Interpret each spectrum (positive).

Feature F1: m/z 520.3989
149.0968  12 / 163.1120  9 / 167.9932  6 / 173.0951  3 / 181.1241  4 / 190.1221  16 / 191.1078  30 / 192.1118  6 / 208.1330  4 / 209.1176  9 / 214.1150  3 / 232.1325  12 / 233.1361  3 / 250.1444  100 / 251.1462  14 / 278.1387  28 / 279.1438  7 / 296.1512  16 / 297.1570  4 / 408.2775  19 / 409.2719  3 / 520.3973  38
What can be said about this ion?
Candidate ion formulas, none certain: C31H54NO5+, score 0.78. Under C31H54NO5+: main product ions: 408.2775 C23H38NO5+, 296.1512 C15H22NO5+, 278.1387 C15H20NO4+, 250.1444 C14H20NO3+, 232.1325 C14H18NO2+, 209.1176 C12H17O3+, 208.1330 C12H18NO2+, 191.1078 C12H15O2+, 190.1221 C12H16NO+, 163.1120 C11H15O+, 149.0968 C10H13O+. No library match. RT 8.8 min.

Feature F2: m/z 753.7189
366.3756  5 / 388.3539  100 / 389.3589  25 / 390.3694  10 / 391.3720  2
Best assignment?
Ion formula probably C48H94N2NaO2+. RT 8.8 min.
Peak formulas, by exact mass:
366.3756: C24H48NO+

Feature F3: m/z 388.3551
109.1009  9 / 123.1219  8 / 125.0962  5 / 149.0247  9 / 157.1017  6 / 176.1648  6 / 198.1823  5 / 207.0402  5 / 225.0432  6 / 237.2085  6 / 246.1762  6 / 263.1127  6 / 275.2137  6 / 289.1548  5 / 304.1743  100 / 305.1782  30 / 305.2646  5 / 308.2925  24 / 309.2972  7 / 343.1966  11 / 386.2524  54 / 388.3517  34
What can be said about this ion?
Composition C24H47NNaO+; not identified further. This ion alone may not settle the call. Some main peaks are unassigned, so the spectrum may be mixed. RT 8.8 min.

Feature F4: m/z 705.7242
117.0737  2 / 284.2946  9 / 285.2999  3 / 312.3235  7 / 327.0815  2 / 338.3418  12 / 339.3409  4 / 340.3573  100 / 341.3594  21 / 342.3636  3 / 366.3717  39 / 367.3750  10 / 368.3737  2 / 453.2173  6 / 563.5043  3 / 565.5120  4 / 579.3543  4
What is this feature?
Ion formula probably C46H93N2O2+. Likely class: Fatty Acyls. RT 8.9 min.
Peak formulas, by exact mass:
366.3717: C24H48NO+
340.3573: C22H46NO+
338.3418: C22H44NO+
312.3235: C20H42NO+
284.2946: C18H38NO+
Possible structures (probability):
CCCCCCCCCCCCCCCCCCCCCC(=O)NC(C)[N+](C)(C)C(=O)CCCCCCCCCCCCCCCCCCC as [M]+ (in silico), p=0.12
N-[1-(docosanoylamino)ethyl]docosanamide, CCCCCCCCCCCCCCCCCCCCCC(=O)NC(C)NC(=O)CCCCCCCCCCCCCCCCCCCCC as [M+H]+, p=0.10
something else, p=0.78

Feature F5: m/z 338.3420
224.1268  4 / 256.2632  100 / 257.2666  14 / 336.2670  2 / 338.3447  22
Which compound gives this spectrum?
Likely N-cyclohexylhexadecanamide, CCCCCCCCCCCCCCCC(=O)NC1CCCCC1 or a close isomer (C22H43NO, [M+H]+). RT 9.0 min.
Peak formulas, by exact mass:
338.3447: C22H44NO+ precursor
256.2632: C16H34NO+
Possible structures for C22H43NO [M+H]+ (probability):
N-cyclohexylhexadecanamide, CCCCCCCCCCCCCCCC(=O)NC1CCCCC1, p=0.74
something else, p=0.26

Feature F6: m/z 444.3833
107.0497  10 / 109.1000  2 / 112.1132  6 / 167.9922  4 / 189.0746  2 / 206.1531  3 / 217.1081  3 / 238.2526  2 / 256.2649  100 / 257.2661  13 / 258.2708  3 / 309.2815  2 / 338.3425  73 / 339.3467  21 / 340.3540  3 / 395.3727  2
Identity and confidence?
Candidate ion formulas, none certain: C29H50NO2+, score 0.78. Top candidate: [M+H]+ of C29H49NO2. Under C29H50NO2+: peaks explained: 338.3425 C22H44NO+, 256.2649 C16H34NO+, 112.1132 C7H14N+, 107.0497 C7H7O+. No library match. RT 9.1 min.

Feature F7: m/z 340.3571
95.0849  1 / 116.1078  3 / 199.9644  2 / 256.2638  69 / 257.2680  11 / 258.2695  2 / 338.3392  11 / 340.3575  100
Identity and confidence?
Likely formula C22H45NO ([M+H]+, ion C22H46NO+). This scan alone may not settle the call. RT 9.1 min.
Peak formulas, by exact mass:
340.3575: C22H46NO+ precursor
256.2638: C16H34NO+
116.1078: C6H14NO+
Possible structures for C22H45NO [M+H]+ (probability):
N-hexylhexadecanamide, CCCCCCCCCCCCCCCC(=O)NCCCCCC, p=0.35
something else, p=0.65

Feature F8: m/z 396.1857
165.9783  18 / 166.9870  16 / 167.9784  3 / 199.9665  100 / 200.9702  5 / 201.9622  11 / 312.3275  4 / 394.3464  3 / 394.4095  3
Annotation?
Ion formula probably C21H34NS3+. This scan alone may not settle the call. Some main peaks are unassigned, so the spectrum may be mixed. RT 9.1 min.

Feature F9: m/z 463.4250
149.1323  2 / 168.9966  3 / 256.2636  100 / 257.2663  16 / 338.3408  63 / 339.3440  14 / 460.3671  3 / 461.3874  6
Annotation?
Candidate ion formulas, none certain: C29H55N2O2+, score 0.29. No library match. RT 9.2 min.

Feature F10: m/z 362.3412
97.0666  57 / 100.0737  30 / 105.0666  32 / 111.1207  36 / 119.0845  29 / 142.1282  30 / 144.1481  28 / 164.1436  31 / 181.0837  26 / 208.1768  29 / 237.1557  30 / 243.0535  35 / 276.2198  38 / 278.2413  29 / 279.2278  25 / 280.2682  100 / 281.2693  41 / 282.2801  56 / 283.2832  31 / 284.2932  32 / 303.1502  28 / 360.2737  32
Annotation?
Ion formula probably C24H44NO+. This scan alone may not settle the call. Some main peaks are unassigned, so the spectrum may be mixed. RT 9.2 min.

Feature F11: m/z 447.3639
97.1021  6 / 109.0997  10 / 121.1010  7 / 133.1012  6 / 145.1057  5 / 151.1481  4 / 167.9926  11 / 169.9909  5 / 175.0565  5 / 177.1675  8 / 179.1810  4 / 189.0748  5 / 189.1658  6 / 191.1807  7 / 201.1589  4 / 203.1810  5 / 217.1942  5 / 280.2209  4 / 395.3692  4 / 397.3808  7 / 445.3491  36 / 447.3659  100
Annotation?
Small ions: 151.1481 C11H19+, 133.1012 C10H13+, 121.1010 C9H13+, 97.1021 C7H13+. No confident formula. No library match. RT 9.3 min.

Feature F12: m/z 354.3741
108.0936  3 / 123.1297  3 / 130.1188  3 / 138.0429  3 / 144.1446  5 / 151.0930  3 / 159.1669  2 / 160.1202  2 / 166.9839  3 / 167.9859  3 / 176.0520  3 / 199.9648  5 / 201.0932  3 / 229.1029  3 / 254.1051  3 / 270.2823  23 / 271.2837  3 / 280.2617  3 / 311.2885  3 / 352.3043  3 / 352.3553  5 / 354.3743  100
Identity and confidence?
Ion formula probably C23H48NO+. This scan alone may not settle the call. RT 9.3 min.

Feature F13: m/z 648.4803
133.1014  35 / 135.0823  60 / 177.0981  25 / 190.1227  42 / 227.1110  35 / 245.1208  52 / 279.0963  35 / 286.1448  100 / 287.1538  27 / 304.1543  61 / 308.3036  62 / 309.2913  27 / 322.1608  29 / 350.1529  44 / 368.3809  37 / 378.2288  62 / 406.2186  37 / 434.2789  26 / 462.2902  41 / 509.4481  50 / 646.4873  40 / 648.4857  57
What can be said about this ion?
Small ions: 133.1014 C10H13+. No confident formula. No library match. RT 9.3 min.

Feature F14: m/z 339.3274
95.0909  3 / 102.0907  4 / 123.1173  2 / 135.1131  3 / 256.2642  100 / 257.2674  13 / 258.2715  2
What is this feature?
Ion formula probably C22H43O2+. This scan alone may not settle the call. Some main peaks are unassigned, so the spectrum may be mixed. RT 9.3 min.

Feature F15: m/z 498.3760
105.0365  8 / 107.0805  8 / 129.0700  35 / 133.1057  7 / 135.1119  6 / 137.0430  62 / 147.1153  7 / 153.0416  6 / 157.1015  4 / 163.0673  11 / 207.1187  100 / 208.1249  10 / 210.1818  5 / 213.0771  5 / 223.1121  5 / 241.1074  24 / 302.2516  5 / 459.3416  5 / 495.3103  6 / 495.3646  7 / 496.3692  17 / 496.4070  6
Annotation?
Small ions: 135.1119 C5H15N2O2+, 129.0700 C10H9+, 107.0805 C3H11N2O2+. No confident formula. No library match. RT 9.4 min.

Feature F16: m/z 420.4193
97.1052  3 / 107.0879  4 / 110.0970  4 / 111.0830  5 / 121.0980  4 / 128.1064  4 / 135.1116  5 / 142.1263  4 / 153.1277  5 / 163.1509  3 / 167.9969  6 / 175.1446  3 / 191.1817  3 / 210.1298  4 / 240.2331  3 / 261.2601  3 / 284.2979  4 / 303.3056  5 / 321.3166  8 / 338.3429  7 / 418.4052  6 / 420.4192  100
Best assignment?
Small ions: 135.1116 C5H15N2O2+, 110.0970 C7H12N+. Candidate ion formulas, none certain: C28H54NO+, score 0.40. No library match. RT 9.4 min.

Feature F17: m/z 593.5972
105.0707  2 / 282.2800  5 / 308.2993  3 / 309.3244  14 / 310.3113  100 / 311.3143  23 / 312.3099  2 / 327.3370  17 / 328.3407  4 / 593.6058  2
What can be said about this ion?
Likely CCCCCCCCCCCCCCCCCC(=O)NCCNC(=O)CCCCCCCCCCCCCCCCC or a close isomer (C38H76N2O2, [M+H]+). Likely class: Fatty Acyls. RT 9.5 min.
Peak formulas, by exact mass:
327.3370: C20H43N2O+
310.3113: C20H40NO+
309.3244: C20H41N2+
282.2800: C18H36NO+
Possible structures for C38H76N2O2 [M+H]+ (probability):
CCCCCCCCCCCCCCCCCC(=O)NCCNC(=O)CCCCCCCCCCCCCCCCC, p=0.74
something else, p=0.26

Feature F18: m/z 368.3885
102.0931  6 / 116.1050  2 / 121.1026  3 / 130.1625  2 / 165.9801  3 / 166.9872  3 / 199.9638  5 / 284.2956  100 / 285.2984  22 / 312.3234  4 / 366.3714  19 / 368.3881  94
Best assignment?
Likely formula C24H49NO ([M+H]+, ion C24H50NO+). This scan alone may not settle the call. RT 9.5 min.
Peak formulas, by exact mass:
368.3881: C24H50NO+ precursor
284.2956: C18H38NO+
Possible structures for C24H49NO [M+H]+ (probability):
N-hexyloctadecanamide, CCCCCCCCCCCCCCCCCC(=O)NCCCCCC, p=0.36
N-dodecyldodecanamide, CCCCCCCCCCCCNC(=O)CCCCCCCCCCC, p=0.05
N-(3,3-dimethylbutyl)octadecanamide, CCCCCCCCCCCCCCCCCC(=O)NCCC(C)(C)C, p=0.03
something else, p=0.56

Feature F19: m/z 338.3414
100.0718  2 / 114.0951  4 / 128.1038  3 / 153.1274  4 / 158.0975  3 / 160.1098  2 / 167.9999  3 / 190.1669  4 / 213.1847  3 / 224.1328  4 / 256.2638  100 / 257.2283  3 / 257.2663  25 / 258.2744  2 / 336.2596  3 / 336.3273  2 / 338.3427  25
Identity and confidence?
[M+H]+ of C22H43NO; a weak lead is N-cyclohexylhexadecanamide, CCCCCCCCCCCCCCCC(=O)NC1CCCCC1 or something close to it. This scan alone may not settle the call. RT 9.5 min.
Peak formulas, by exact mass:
338.3427: C22H44NO+ precursor
256.2638: C16H34NO+
153.1274: C10H17O+
Possible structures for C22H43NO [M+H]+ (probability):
N-cyclohexylhexadecanamide, CCCCCCCCCCCCCCCC(=O)NC1CCCCC1, p=0.67
something else, p=0.33

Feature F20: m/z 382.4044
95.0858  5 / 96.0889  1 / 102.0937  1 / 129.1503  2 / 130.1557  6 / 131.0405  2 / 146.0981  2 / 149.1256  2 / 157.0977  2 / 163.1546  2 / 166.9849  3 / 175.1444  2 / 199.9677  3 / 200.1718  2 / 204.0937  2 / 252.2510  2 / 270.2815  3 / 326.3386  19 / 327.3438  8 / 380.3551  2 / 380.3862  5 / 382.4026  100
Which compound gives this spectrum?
Ion formula probably C25H52NO+. RT 9.6 min.

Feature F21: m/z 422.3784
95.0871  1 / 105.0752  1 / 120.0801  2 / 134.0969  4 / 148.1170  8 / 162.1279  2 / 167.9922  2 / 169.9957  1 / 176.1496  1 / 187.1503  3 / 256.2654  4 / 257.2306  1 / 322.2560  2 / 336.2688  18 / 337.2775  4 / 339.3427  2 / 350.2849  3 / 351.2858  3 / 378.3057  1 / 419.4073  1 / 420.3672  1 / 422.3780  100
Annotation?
Ion formula probably C30H48N+. RT 9.6 min.
Peak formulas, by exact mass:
422.3780: C30H48N+ precursor
350.2849: C25H36N+
336.2688: C24H34N+
162.1279: C11H16N+
134.0969: C9H12N+
120.0801: C8H10N+
Possible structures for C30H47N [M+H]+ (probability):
N-ethyl-4-octyl-N-(4-octylphenyl)aniline, CCCCCCCCc1ccc(N(CC)c2ccc(CCCCCCCC)cc2)cc1, p=0.13
something else, p=0.87

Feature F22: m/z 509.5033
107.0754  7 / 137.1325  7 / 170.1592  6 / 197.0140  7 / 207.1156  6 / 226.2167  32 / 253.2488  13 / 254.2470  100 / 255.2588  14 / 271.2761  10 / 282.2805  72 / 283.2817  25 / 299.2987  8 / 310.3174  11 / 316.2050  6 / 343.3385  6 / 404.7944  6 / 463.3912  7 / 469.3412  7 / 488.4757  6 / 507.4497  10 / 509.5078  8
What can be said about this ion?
Likely formula C32H64N2O2 ([M+H]+, ion C32H65N2O2+). Likely class: Fatty Acyls. This scan alone may not settle the call. RT 9.7 min.
Peak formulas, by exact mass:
509.5078: C32H65N2O2+ precursor
282.2805: C18H36NO+
271.2761: C16H35N2O+
254.2470: C16H32NO+
226.2167: C14H28NO+
137.1325: C10H17+
Possible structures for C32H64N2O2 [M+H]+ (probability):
N-[2-(tetradecanoylamino)ethyl]hexadecanamide, CCCCCCCCCCCCCCCC(=O)NCCNC(=O)CCCCCCCCCCCCC, p=0.45
something else, p=0.55

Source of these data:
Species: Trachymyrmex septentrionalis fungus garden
MS platform: maXis
Extract: dichloromethane-methanol 2:1
Latitude and longitude as deposited: 35.88 N, 78.76 W
Material: fungus garden
Method: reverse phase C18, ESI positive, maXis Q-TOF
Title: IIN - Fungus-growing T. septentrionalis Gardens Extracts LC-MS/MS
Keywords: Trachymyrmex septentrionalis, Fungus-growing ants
